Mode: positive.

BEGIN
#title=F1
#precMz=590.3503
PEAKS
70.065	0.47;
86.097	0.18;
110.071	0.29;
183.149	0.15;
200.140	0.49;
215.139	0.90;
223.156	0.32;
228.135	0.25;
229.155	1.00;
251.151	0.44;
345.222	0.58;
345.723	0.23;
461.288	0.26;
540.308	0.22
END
Low-mass fragments fit 110.071 C5H8N3+, 86.097 C5H12N+, 70.065 C4H8N+. Possible markers: 110.071 (histidine immonium), 86.097 (leucine or isoleucine immonium), 70.065 (proline immonium). Formula: undetermined. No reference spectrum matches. Retention time: 316 s.

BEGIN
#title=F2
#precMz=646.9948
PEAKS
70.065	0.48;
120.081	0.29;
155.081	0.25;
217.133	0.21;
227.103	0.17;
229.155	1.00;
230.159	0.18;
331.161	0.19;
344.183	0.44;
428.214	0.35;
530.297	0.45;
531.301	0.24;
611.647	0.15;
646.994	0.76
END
Low-mass fragments fit 70.065 C4H8N+. Possible markers: 70.065 (proline immonium). Formula: undetermined. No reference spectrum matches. Retention time: 316 s.

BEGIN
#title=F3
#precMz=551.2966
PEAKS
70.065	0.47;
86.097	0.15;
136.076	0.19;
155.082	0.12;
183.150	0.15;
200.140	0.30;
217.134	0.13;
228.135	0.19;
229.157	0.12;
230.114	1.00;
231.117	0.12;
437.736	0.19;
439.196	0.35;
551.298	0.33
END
Low-mass fragments fit 155.082 C7H11N2O2+, 136.076 C8H10NO+, 86.097 C5H12N+, 70.065 C4H8N+. Possible markers: 136.076 (tyrosine immonium), 70.065 (proline immonium). Formula: undetermined. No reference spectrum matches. Retention time: 317 s.

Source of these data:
Acquired on: impact
Preparation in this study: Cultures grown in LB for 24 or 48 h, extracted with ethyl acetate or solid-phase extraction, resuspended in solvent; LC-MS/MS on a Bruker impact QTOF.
This injection: run type: medium control; treatment: untreated control; time: 24 h; extract: solid-phase extraction; medium: LB
Project: Burkholderia trimethoprim LB
